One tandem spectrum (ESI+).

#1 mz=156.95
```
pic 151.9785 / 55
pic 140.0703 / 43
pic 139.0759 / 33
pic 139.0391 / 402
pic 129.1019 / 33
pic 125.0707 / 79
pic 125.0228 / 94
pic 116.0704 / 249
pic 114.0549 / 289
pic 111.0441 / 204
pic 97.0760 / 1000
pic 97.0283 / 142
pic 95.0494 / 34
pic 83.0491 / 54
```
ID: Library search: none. Formula: undetermined. Retention time: 40 s.

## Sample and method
Source given for the study: environmental samples
Instrument: Q Exactive
Study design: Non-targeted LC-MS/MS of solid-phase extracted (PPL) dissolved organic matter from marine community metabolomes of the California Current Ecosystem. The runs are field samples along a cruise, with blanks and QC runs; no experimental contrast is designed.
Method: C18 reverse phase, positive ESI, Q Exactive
Material: seawater dissolved organic matter
Extract: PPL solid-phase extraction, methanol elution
Latitude and longitude as deposited: 34.85 N, 121.41 W
Project: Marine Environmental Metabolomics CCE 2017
